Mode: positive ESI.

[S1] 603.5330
93.0694 [6] "C7H9+"
95.0850 [41] "C7H11+"
97.0642 [2]
97.1007 [22] "C7H13+"
99.0803 [3] "C6H11O+"
107.0851 [7] "C8H11+"
109.1008 [31] "C8H13+"
111.0803 [3] "C7H11O+"
111.1164 [13] "C8H15+"
113.0956 [3] "C7H13O+"
121.1007 [25] "C9H13+"
123.1164 [13] "C9H15+"
125.1323 [2] "C9H17+"
135.1165 [27] "C10H15+"
137.1319 [5] "C10H17+"
147.0107 [2]
149.1320 [18] "C11H17+"
153.1271 [3] "C10H17O+"
163.1476 [7] "C12H19+"
165.0211 [14]
165.1631 [5] "C12H21+"
167.1418 [2]
177.1628 [2] "C13H21+"
183.0321 [3]
191.1806 [2]
205.1950 [2]
247.2416 [14] "C18H31+"
265.2518 [39] "C18H33O+"
375.2556 [49]
393.2633 [3]
603.5332 [100] "precursor"
Result: Best ion formula, uncertain: C39H71O4+. (p = 0.52). Observed at 1078 s.

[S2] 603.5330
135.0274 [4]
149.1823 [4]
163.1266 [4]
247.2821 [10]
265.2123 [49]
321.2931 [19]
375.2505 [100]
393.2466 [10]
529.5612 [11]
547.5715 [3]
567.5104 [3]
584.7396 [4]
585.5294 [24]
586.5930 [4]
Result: Best ion formula, uncertain: C39H71O4+. Much of the strong signal is not assigned to this ion. Observed at 1078 s.

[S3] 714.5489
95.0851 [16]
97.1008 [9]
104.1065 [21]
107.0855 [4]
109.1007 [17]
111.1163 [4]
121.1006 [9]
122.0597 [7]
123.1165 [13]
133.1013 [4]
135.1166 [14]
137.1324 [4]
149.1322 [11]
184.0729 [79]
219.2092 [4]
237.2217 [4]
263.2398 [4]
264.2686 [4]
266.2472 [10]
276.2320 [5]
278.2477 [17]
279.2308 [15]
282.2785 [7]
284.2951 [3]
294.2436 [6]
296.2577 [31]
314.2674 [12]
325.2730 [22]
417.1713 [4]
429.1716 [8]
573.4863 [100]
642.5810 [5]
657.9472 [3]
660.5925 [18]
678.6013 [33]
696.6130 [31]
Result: By mass alone: 149.1322 C11H17+, 135.1166 C10H15+, 123.1165 C9H15+, 122.0597 C7H8NO+, 121.1006 C9H13+, 109.1007 C8H13+, 104.1065 C5H14NO+, 97.1008 C7H13+, 95.0851 C7H11+. No confident formula. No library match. Observed at 1080 s.

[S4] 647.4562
100.1116 [6]
227.1429 [4]
283.2051 [19]
337.2526 [3]
338.2601 [3]
339.2674 [100]
345.1607 [10] "C20H26O3P+"
364.3570 [4]
366.3724 [5]
373.2283 [23]
381.3833 [24]
383.3987 [20]
385.2284 [11]
395.3301 [9]
401.2228 [20] "C24H34O3P+"
429.2917 [5]
479.2697 [26] "C30H40O3P+"
507.3373 [27]
535.3328 [73] "C34H48O3P+"
563.4004 [59]
573.3843 [8]
591.3964 [66] "C38H56O3P+ (loss of C4H8)"
619.4624 [14]
647.4578 [29] "precursor"
Result: Best ion formula, uncertain: C42H64O3P+. Likely class: Benzene and substituted derivatives. (p = 0.59). Observed at 1082 s.
Candidates for C42H63O3P [M+H]+, with the chance of each: Irgafos 168, CC(C)(C)c1ccc(OP(Oc2ccc(C(C)(C)C)cc2C(C)(C)C)Oc2ccc(C(C)(C)C)cc2C(C)(C)C)c(C(C)(C)C)c1 0.24; tris(3,5-ditert-butylphenyl) phosphite, CC(C)(C)c1cc(OP(Oc2cc(C(C)(C)C)cc(C(C)(C)C)c2)Oc2cc(C(C)(C)C)cc(C(C)(C)C)c2)cc(C(C)(C)C)c1 0.04; not listed 0.72

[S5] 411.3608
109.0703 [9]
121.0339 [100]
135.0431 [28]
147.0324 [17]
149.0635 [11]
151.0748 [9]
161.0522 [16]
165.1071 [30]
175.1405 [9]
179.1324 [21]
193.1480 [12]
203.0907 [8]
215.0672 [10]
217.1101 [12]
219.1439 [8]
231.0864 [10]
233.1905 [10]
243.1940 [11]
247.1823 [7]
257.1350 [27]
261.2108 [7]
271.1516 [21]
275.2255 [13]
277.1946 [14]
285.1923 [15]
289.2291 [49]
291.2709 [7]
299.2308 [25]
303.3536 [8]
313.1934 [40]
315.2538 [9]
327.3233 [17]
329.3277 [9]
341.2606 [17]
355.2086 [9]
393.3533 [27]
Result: Composition C29H47O+; not identified further. This scan alone may not settle the call. Much of the strong signal is not assigned to this ion. Observed at 1084 s.

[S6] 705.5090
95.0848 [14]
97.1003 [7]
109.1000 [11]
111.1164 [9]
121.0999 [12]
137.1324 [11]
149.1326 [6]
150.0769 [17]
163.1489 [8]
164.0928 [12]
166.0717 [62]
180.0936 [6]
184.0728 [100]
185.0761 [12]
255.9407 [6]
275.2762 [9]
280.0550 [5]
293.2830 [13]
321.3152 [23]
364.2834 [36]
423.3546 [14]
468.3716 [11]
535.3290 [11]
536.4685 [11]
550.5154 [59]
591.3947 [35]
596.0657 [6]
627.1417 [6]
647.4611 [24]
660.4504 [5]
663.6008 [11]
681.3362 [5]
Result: By mass alone: 149.1326 C11H17+, 137.1324 C10H17+, 111.1164 C8H15+, 109.1000 C8H13+, 97.1003 C7H13+, 95.0848 C7H11+. No confident formula. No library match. Observed at 1084 s.

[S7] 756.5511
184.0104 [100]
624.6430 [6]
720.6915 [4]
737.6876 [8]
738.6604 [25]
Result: Best ion formula, uncertain: C42H79NO8P+. This scan alone may not settle the call. Observed at 1086 s.

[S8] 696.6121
95.0849 [9] "C7H11+"
97.1006 [4] "C7H13+"
107.0850 [3]
109.1007 [9] "C8H13+"
121.1008 [8] "C9H13+"
123.1164 [8] "C9H15+"
135.1165 [7] "C10H15+"
141.1272 [7] "C9H17O+"
189.1632 [5] "C14H21+"
207.1732 [3]
233.2262 [4]
245.2260 [4] "C18H29+"
250.2521 [8] "C17H32N+"
252.2680 [14] "C17H34N+"
262.2523 [100] "C18H32N+"
264.2677 [37] "C18H34N+"
265.2518 [24] "C18H33O+"
270.2796 [4] "C17H36NO+"
272.2583 [4] "C16H34NO2+"
280.2625 [11] "C18H34NO+"
282.2784 [65] "C18H36NO+"
300.2888 [47] "C18H38NO2+"
318.2989 [6] "C18H40NO3+"
333.3141 [9] "C23H41O+"
351.3250 [85] "C23H43O2+"
361.3100 [3]
396.3457 [7] "C24H46NO3+"
402.3354 [7]
420.3462 [10]
516.4763 [8]
518.4931 [5] "C34H64NO2+"
624.5698 [8] "C42H74NO2+ (loss of H8O4)"
642.5811 [9] "C42H76NO3+ (loss of 3 H2O)"
660.5908 [80] "C42H78NO4+ (loss of 2 H2O)"
678.6015 [88] "C42H80NO5+ (loss of H2O)"
Result: A weak lead: Cer 42:2;O5, C42H81NO6, [M+H]+. (p = 0.71). Observed at 1087 s.

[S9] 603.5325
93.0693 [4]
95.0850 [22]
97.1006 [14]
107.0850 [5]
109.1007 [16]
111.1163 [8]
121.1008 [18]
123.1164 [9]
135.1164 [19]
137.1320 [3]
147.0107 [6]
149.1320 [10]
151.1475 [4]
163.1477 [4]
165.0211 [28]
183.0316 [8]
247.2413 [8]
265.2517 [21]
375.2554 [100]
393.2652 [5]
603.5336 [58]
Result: Best ion formula, uncertain: C39H71O4+. Observed at 1088 s.

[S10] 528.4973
266.2836 [4]
283.2624 [100] "C18H35O2+"
284.2941 [5] "C18H38NO+"
492.4760 [3]
510.4871 [24] "C32H64NO3+ (loss of H2O)"
528.4975 [14] "precursor"
Result: A weak lead: Cer 32:0;O3, C32H65NO4, [M+H]+. (p = 0.62). Observed at 1093 s.

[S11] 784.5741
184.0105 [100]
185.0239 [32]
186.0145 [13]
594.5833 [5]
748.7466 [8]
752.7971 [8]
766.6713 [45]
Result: Best ion formula, uncertain: C44H81NO8P+. The selected precursor is its M+2 isotope peak. Observed at 1096 s.

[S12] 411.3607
95.0849 [4] "C7H11+"
97.0643 [4] "C6H9O+"
97.1006 [5] "C7H13+"
100.1115 [5]
109.0643 [5] "C7H9O+"
109.1007 [4] "C8H13+"
111.1164 [5] "C8H15+"
121.0643 [49] "C8H9O+"
123.1163 [3] "C9H15+"
125.1323 [2] "C9H17+"
132.1379 [32]
133.1412 [3]
135.0802 [3] "C9H11O+"
135.1165 [2] "C10H15+"
137.1322 [2]
147.0799 [5] "C10H11O+"
149.1319 [2]
151.1473 [2]
161.0955 [4] "C11H13O+"
163.1480 [2]
173.0956 [2]
175.1114 [2] "C12H15O+"
229.1576 [2]
275.2726 [2]
299.2355 [2]
313.2515 [2] "C22H33O+ (loss of C7H14)"
393.3483 [4]
411.3607 [100] "precursor"
Result: C29H47O+; most likely C29H46O as [M+H]+. No structure assigned. (p = 0.84). Observed at 1103 s.
Candidates for C29H46O [M+H]+, with the chance of each: CCC(CCC(C)C1CCC2C3CC=C4CC(=O)C=CC4(C)C3CCC12C)C(C)C 0.48; 5DFB5B8A-B23B-476A-A16D-E3081D5A7195, CCC(CCC(C)C1CCC2C3CCC4=CC=CC(=O)C4(C)C3CCC12C)C(C)C 0.05; not listed 0.47

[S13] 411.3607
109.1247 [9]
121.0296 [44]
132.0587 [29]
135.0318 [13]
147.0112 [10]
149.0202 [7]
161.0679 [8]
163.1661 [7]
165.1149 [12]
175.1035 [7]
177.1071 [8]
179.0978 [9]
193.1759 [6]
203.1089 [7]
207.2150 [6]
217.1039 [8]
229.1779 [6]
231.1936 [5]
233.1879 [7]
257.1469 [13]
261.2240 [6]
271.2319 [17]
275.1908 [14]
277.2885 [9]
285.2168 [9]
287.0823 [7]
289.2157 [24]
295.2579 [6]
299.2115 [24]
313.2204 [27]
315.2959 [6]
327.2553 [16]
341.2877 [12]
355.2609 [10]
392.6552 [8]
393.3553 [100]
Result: Best ion formula, uncertain: C29H47O+. Much of the strong signal is not assigned to this ion. Observed at 1103 s.

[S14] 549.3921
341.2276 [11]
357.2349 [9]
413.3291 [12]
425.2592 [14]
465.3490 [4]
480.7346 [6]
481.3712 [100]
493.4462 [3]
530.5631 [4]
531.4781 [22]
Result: Best ion formula, uncertain: C36H53O4+. This scan alone may not settle the call. Observed at 1105 s.

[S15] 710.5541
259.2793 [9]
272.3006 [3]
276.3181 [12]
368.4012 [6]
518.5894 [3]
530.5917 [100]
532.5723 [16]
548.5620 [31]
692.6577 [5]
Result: Best ion formula, uncertain: C41H76NO8+. This scan alone may not settle the call. Much of the strong signal is not assigned to this ion. Observed at 1109 s.

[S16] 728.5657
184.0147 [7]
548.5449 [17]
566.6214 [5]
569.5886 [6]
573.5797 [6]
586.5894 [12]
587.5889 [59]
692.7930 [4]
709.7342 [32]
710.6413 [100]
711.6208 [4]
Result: Best ion formula, uncertain: C41H78NO9+. This scan alone may not settle the call. Much of the strong signal is not assigned to this ion. Observed at 1111 s.

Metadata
Source given for the study: soil microbial community
Instrument: LTQ Orbitrap Velos Pro
Sample: material: arid grassland soil; treatment: rewetting with water to 19% gravimetric water; method: LC-MS/MS positive mode, reversed-phase lipidomics; time: 30 min after wet-up
Study: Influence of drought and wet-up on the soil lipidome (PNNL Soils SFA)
Keywords: soil lipidomics, drought, wet-up
